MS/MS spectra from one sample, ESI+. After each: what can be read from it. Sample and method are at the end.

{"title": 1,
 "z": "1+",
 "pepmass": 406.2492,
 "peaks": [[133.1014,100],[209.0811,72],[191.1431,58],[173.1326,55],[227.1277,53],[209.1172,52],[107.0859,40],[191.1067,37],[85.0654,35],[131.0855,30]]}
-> Low-mass fragments fit 173.1326 C13H17+, 133.1014 C10H13+, 131.0855 C10H11+, 107.0859 C8H11+, 85.0654 C5H9O+. RT 3.1 min.

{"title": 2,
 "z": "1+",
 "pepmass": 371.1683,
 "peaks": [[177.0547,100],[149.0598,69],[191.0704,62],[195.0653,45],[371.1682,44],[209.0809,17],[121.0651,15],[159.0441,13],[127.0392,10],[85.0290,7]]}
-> Low-mass fragments fit 127.0392 C6H7O3+, 121.0651 C8H9O+, 85.0290 C4H5O2+. RT 3.2 min.

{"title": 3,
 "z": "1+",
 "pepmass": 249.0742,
 "peaks": [[231.0629,100,"C11H12NaO4+ (H2O lost)"],[199.0367,51],[249.0734,20,"precursor"],[213.0523,10],[203.0679,9,"C10H12NaO3+ (CH2O2 lost)"],[213.1275,5],[231.1374,2]]}
-> Tentatively Genipin, COC(=O)C1=COC(O)C2C(CO)=CCC12 (C11H14O5, [M+Na]+). Class: Prenol lipids. RT 3.3 min.
Ranked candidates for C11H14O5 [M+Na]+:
Genipin, COC(=O)C1=COC(O)C2C(CO)=CCC12: 0.58
COC(=O)C1=C2CCC(C)=C2C(O)OC1O: 0.07
something else: 0.35

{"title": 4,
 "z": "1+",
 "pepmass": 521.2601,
 "peaks": [[133.1013,100,"C10H13+"],[219.1739,50],[121.1013,48,"C9H13+"],[143.1069,47,"C8H15O2+"],[105.0703,46,"C8H9+"],[201.1635,45,"C15H21+"],[81.0705,43,"C6H9+"],[125.0964,38,"C8H13O+"],[93.0705,32,"C7H9+"],[159.1169,31,"C12H15+"]]}
-> Best ion formula, uncertain: C24H41O12+. RT 3.4 min.

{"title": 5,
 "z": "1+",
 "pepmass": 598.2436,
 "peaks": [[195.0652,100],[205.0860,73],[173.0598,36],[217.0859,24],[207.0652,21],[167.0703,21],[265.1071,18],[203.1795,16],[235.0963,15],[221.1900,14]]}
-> Ranked ion formulas (unconfirmed): C35H36NO8+ (97% of fragment height). The first would be C35H35NO8 as [M+H]+. Under C35H36NO8+: fragments: 265.1071 C14H17O5+, 235.0963 C13H15O4+, 221.1900 C15H25O+, 217.0859 C13H13O3+, 207.0652 C11H11O4+, 205.0860 C12H13O3+, 203.1795 C15H23+, 195.0652 C10H11O4+, 173.0598 C11H9O2+, 167.0703 C9H11O3+. RT 3.5 min.

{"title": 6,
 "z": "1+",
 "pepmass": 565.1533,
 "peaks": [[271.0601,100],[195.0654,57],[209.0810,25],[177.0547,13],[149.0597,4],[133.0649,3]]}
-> Ranked ion formulas (unconfirmed): C26H29O14+ (97% of fragment height); C24H30NaO14+ (100% of fragment height); C19H34O17P+ (100% of fragment height). RT 3.5 min.

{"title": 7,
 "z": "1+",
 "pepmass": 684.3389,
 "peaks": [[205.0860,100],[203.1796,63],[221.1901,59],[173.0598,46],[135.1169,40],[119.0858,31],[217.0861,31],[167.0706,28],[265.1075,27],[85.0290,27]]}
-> Low-mass fragments fit 135.1169 C10H15+, 119.0858 C9H11+, 85.0290 C4H5O2+. Ranked ion formulas (unconfirmed): C37H50NO11+ (96% of fragment height). RT 3.6 min.

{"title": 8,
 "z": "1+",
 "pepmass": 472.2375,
 "peaks": [[278.1809,100],[177.0396,87,"C6H9O6+"],[159.0290,59,"C6H7O5+"],[111.1173,58,"C8H15+"],[436.2034,56],[97.0290,55,"C5H5O2+"],[115.0393,52,"C5H7O3+"],[85.0291,43,"C4H5O2+"],[277.1779,35],[291.0707,28]]}
-> Likely formula C19H34O12 ([M+NH4]+, ion C19H38NO12+). RT 3.6 min.

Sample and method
Organism or sample type: Stachytarpheta cayennensis
Instrument: Q Exactive
Material: plant
Extract: methanol-water (4:1)
Method: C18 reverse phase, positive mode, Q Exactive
Latitude and longitude as deposited: 21.64 N, 158.06 W
Data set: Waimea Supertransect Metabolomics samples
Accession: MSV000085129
